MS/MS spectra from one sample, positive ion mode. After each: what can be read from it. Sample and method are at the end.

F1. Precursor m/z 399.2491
x = 85.031, intensity = 6.8;
x = 101.096, intensity = 33.0, assignment = C6H13O+;
x = 124.993, intensity = 4.8;
x = 191.988, intensity = 5.3;
x = 199.073, intensity = 40.4, assignment = C6H16O5P+;
x = 243.093, intensity = 5.6;
x = 278.008, intensity = 4.8;
x = 296.293, intensity = 5.9;
x = 299.161, intensity = 100.0, assignment = C12H28O6P+;
x = 299.292, intensity = 4.6;
x = 300.165, intensity = 5.6;
x = 308.936, intensity = 5.8;
x = 310.270, intensity = 4.4;
x = 339.256, intensity = 4.8;
x = 354.976, intensity = 7.6;
x = 380.746, intensity = 5.1;
x = 382.320, intensity = 8.2;
x = 399.246, intensity = 52.9, assignment = C18H40O7P+ precursor
Tentatively Tri(butoxyethyl)phosphate, CCCCOCCOP(=O)(OCCOCCCC)OCCOCCCC (C18H39O7P, [M+H]+). Class: Organic phosphoric acids and derivatives. (p = 0.58). It comes off at 5.9 min.
Ranked candidates for C18H39O7P [M+H]+: Tri(butoxyethyl)phosphate, CCCCOCCOP(=O)(OCCOCCCC)OCCOCCCC, p=0.67; tris[1-(2-methylpropoxy)ethyl] phosphate, CC(C)COC(C)OP(=O)(OC(C)OCC(C)C)OC(C)OCC(C)C, p=0.06; none of these, p=0.27

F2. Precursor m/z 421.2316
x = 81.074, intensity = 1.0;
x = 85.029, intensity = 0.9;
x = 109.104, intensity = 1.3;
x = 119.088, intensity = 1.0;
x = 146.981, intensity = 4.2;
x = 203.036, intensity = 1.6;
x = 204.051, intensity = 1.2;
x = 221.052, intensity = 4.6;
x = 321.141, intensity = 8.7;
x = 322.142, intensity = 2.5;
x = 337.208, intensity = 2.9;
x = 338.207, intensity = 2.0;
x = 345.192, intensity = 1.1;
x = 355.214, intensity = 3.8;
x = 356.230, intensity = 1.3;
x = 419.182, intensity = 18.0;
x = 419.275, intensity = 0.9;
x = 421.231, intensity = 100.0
Best ion formula, uncertain: C18H39NaO7P+. It comes off at 5.9 min.

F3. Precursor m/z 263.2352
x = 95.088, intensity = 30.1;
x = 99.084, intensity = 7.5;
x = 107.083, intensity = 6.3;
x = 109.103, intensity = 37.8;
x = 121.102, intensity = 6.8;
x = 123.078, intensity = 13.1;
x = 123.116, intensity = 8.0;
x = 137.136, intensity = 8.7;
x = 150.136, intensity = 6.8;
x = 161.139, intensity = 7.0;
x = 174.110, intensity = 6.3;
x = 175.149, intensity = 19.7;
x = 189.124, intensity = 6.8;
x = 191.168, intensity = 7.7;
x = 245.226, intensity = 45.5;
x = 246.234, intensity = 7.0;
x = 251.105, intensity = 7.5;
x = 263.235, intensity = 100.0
Tentatively the lipid FA 18:2 (C18H32O2, [M+H-H2O]+). It comes off at 6.0 min.

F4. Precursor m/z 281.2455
x = 83.088, intensity = 62.8;
x = 95.086, intensity = 29.7, assignment = C7H11+;
x = 97.103, intensity = 77.1;
x = 107.086, intensity = 26.3, assignment = C8H11+;
x = 109.104, intensity = 26.5;
x = 111.118, intensity = 44.4;
x = 147.118, intensity = 36.3;
x = 149.131, intensity = 27.4, assignment = C11H17+;
x = 151.110, intensity = 27.1, assignment = C10H15O+;
x = 165.126, intensity = 30.6, assignment = C11H17O+;
x = 179.141, intensity = 26.3, assignment = C12H19O+;
x = 179.178, intensity = 22.4, assignment = C13H23+;
x = 183.137, intensity = 22.4, assignment = C11H19O2+ (C7H14 lost);
x = 207.172, intensity = 22.2, assignment = C14H23O+ (C4H10O lost);
x = 245.226, intensity = 89.8, assignment = C18H29+ (2 H2O lost);
x = 263.234, intensity = 100.0, assignment = C18H31O+ (H2O lost);
x = 264.242, intensity = 32.0;
x = 281.244, intensity = 36.8, assignment = C18H33O2+ precursor
Likely formula C18H32O2 ([M+H]+, ion C18H33O2+). Class: Fatty Acyls. (p = 0.82). It comes off at 6.0 min.

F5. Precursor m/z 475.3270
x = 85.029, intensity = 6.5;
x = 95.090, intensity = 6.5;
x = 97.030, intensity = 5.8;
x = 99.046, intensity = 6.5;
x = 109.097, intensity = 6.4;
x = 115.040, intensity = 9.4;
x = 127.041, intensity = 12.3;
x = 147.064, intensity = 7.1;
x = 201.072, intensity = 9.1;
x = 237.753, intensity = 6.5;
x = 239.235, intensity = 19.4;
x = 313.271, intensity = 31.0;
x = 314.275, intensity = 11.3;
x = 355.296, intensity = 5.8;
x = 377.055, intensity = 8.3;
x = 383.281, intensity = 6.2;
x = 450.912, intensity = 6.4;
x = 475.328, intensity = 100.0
Best ion formula, uncertain: C25H47O8+. It comes off at 6.0 min.

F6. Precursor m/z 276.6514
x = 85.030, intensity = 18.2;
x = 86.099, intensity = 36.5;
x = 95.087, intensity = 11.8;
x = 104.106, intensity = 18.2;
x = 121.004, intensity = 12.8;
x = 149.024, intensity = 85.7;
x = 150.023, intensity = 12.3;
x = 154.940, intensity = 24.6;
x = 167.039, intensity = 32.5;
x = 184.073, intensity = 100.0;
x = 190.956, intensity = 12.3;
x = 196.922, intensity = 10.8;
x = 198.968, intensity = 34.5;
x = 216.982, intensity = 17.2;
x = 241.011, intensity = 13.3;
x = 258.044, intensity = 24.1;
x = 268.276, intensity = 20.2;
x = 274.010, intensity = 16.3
No confident formula. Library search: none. It comes off at 6.1 min.

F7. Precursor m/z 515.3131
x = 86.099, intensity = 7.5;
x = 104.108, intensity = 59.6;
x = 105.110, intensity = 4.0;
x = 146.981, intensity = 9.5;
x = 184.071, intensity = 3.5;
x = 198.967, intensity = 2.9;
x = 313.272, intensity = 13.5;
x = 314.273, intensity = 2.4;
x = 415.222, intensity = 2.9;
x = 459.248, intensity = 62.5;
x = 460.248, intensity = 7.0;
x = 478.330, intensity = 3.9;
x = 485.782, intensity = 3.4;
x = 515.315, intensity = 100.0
Mass differences fit C4H8 to 459.248. Small ions: 104.108 C5H14NO+. Commonly read as 104.108 (choline), though other structures fit. No confident formula. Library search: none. It comes off at 6.1 min.

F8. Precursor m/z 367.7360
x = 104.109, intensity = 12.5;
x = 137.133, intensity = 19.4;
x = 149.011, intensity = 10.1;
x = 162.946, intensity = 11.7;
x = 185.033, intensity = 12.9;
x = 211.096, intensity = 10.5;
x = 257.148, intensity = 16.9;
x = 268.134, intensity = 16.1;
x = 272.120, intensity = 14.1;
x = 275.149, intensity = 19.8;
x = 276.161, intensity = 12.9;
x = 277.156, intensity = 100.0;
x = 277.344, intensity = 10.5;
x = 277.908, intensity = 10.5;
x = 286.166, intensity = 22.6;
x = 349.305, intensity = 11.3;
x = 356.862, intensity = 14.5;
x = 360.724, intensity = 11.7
Small ions: 137.133 C10H17+. No confident formula. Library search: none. It comes off at 6.1 min.

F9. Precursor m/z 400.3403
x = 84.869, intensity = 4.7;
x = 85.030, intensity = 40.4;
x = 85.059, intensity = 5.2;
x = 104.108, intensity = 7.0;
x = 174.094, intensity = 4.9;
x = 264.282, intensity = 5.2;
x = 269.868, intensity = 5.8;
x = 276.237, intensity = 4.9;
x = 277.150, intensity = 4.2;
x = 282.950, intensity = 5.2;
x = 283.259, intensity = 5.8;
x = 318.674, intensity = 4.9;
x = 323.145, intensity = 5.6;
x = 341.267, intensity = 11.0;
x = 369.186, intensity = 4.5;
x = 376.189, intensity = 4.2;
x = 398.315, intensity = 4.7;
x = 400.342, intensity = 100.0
Composition C23H46NO4+; not identified further. This scan alone may not settle the call. It comes off at 6.2 min.

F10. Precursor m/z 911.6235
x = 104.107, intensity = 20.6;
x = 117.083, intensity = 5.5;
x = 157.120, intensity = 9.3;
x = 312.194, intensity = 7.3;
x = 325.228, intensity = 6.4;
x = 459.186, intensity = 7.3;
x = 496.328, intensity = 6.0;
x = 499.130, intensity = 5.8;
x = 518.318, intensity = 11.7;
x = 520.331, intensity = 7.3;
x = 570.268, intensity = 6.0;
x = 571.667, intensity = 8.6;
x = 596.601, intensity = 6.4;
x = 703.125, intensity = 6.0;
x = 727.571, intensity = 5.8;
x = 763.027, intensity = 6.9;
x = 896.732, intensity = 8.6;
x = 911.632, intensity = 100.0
Composition C45H92NaO16+; not identified further. Another ion of the same compound would help confirm this. It comes off at 6.2 min.

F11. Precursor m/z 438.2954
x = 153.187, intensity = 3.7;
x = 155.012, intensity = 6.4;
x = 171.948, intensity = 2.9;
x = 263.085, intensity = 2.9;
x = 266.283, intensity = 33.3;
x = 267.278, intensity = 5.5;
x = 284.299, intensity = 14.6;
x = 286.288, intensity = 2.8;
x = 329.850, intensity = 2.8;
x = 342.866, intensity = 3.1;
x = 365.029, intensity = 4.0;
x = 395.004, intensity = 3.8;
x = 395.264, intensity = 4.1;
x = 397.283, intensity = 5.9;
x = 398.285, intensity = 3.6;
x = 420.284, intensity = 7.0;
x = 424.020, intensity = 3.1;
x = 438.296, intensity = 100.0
Tentatively the lipid LPE O-16:1 (C21H44NO6P, [M+H]+). It comes off at 6.2 min.

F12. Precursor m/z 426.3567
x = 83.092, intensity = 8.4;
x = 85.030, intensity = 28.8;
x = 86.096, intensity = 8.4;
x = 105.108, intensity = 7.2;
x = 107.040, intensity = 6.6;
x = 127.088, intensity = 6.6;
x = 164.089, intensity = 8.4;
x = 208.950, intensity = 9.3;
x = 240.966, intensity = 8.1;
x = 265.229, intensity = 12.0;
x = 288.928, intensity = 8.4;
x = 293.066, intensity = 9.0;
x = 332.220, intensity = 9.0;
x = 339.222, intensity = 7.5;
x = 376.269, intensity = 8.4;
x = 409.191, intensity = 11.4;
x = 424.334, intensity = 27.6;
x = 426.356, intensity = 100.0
Composition C25H48NO4+; not identified further. This scan alone may not settle the call. It comes off at 6.2 min.

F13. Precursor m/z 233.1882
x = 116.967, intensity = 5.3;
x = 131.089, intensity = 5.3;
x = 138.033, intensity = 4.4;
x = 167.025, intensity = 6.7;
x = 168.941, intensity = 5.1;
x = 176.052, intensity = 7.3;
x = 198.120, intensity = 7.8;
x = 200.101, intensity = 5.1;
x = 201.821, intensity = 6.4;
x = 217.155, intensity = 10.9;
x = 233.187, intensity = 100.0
Best ion formula, uncertain: C16H25O+. This scan alone may not settle the call. It comes off at 6.3 min.

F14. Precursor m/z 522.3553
x = 86.099, intensity = 2.8;
x = 104.108, intensity = 28.9;
x = 105.113, intensity = 3.7;
x = 125.001, intensity = 3.8;
x = 184.042, intensity = 2.6;
x = 184.072, intensity = 64.5, assignment = C5H15NO4P+;
x = 185.075, intensity = 2.8;
x = 339.292, intensity = 3.6;
x = 341.302, intensity = 4.5, assignment = C21H41O3+;
x = 421.274, intensity = 3.3;
x = 460.265, intensity = 3.2;
x = 504.348, intensity = 6.1;
x = 505.346, intensity = 2.3;
x = 519.328, intensity = 4.6;
x = 520.268, intensity = 3.3;
x = 520.332, intensity = 4.2;
x = 520.368, intensity = 2.7;
x = 522.355, intensity = 100.0, assignment = C26H53NO7P+ precursor
Composition C26H53NO7P+; not identified further. Class: Glycerophospholipids. This scan alone may not settle the call. (p = 0.98). It comes off at 6.3 min.

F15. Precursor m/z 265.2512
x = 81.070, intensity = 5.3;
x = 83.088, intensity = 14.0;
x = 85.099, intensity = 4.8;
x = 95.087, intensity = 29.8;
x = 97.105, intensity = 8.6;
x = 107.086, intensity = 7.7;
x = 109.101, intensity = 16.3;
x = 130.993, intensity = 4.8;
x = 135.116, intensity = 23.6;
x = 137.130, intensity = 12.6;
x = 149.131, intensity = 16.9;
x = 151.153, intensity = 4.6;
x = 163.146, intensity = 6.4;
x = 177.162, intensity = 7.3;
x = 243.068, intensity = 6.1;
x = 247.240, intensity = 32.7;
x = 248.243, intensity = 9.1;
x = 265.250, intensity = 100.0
Composition C18H33O+; not identified further. This scan alone may not settle the call. It comes off at 6.3 min.

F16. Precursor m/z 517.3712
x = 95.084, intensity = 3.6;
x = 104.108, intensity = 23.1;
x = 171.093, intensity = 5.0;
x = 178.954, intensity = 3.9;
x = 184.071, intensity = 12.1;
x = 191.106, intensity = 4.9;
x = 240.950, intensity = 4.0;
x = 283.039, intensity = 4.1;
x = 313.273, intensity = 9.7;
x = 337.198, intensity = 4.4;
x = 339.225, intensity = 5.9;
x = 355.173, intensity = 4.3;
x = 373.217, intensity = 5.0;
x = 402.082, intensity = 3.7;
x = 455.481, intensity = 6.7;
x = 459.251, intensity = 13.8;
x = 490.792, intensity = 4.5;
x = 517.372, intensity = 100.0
Small ions: 104.108 C5H14NO+. Commonly read as 104.108 (choline), though other structures fit. No confident formula. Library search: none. It comes off at 6.3 min.

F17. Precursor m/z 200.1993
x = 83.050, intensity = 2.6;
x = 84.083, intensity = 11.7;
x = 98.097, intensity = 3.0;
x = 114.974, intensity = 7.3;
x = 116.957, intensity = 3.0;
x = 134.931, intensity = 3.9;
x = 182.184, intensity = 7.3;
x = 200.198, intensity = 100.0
Composition C12H26NO+; not identified further. This scan alone may not settle the call. It comes off at 6.4 min.

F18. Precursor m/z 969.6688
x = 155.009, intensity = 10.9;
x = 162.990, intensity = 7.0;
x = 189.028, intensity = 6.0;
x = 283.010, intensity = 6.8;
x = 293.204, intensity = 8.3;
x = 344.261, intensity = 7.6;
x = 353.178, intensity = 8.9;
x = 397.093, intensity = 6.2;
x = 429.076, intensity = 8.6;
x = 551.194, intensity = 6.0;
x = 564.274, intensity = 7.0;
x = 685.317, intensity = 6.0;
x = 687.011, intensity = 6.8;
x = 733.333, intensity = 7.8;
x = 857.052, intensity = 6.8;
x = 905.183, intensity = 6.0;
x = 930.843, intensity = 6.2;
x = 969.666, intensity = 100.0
Composition C48H98NaO17+; not identified further. Another ion of the same compound would help confirm this. It comes off at 6.4 min.

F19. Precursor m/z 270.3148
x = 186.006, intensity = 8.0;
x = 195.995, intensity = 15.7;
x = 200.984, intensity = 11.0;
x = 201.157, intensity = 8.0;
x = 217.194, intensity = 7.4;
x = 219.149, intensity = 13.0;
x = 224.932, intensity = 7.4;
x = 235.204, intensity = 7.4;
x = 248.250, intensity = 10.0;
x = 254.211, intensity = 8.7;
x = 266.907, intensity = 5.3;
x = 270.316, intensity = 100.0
Best ion formula, uncertain: C18H40N+. It comes off at 6.4 min.

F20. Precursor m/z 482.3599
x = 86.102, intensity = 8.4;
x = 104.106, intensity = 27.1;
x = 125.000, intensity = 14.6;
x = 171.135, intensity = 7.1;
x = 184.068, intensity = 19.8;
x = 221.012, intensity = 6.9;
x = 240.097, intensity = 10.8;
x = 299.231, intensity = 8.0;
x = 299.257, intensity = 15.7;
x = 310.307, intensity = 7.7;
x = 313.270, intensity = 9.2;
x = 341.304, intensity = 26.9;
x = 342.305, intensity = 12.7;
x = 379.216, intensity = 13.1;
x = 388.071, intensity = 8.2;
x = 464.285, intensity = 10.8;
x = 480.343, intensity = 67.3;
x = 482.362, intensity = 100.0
Composition C24H53NO6P+; not identified further. This scan alone may not settle the call. It comes off at 6.5 min.

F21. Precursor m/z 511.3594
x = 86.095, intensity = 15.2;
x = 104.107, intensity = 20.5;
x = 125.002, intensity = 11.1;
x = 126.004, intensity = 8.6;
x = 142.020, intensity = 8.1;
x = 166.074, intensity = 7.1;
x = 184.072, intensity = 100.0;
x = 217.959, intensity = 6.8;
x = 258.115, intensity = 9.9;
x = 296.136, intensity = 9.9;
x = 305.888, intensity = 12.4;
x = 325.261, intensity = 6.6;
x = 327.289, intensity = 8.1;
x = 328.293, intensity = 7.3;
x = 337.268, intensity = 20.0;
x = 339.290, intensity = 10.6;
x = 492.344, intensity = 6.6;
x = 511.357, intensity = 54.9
Small ions: 104.107 C5H14NO+, 86.095 C5H12N+. Commonly read as 104.107 (choline), though other structures fit. No confident formula. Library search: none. It comes off at 6.5 min.

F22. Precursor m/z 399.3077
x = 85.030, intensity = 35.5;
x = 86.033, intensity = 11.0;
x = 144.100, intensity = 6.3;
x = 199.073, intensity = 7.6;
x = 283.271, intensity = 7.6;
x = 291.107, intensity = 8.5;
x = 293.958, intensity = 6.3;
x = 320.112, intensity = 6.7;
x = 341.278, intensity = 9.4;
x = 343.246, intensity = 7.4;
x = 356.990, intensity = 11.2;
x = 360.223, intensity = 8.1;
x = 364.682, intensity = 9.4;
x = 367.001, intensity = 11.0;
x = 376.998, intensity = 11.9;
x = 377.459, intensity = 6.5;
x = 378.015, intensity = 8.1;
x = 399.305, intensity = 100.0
Best ion formula, uncertain: C21H44NaO5+. Another ion of the same compound would help confirm this. It comes off at 6.5 min.

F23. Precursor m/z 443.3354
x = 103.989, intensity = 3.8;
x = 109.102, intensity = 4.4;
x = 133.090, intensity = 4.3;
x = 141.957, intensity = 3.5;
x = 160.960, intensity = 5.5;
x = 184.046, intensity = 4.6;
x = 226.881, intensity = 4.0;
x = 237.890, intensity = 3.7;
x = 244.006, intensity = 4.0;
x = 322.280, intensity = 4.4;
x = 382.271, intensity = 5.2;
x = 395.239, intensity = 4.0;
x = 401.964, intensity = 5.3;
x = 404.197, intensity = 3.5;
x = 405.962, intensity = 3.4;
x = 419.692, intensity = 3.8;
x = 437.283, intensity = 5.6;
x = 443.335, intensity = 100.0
Best ion formula, uncertain: C23H48NaO6+. Another ion of the same compound would help confirm this. It comes off at 6.6 min.

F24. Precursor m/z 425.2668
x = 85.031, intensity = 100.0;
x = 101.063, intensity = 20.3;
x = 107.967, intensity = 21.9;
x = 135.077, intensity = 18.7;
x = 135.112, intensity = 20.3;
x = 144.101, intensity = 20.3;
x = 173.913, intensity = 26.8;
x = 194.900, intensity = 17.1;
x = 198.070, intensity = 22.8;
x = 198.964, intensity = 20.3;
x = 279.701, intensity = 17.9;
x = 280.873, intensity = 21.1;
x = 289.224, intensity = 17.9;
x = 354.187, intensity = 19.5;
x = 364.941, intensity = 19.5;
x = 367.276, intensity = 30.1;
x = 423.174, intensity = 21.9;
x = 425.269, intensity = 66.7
Best ion formula, uncertain: C27H37O4+. This scan alone may not settle the call. Some main peaks are unassigned, so the spectrum may be mixed. It comes off at 6.6 min.

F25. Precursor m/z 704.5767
x = 184.035, intensity = 4.6;
x = 184.073, intensity = 100.0, assignment = C5H15NO4P+;
x = 185.075, intensity = 14.7;
x = 231.926, intensity = 3.9;
x = 339.285, intensity = 5.5;
x = 442.474, intensity = 4.9, assignment = C27H60N3O+;
x = 503.285, intensity = 3.8;
x = 505.284, intensity = 4.5;
x = 561.265, intensity = 3.5;
x = 566.551, intensity = 9.7;
x = 595.230, intensity = 3.9;
x = 612.539, intensity = 3.5;
x = 613.905, intensity = 3.5;
x = 626.504, intensity = 3.5;
x = 644.023, intensity = 8.6;
x = 666.551, intensity = 3.9;
x = 687.295, intensity = 4.9;
x = 704.567, intensity = 7.9, assignment = C38H79N3O6P+ precursor
Tentatively the lipid SM 33:2;O2 (C38H75N2O6P, [M+NH4]+). This scan alone may not settle the call. (p = 0.66). It comes off at 6.6 min.

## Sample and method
Source: Homo sapiens
MS platform: impact
Run details: method: C18 reverse phase, ESI positive, Maxis Impact HD; extract: ethanol-water (9:1); clinical group: healthy; time: day 0; material: feces
Data set: Malawi Legume Study
Tags: Stool, metabolomics
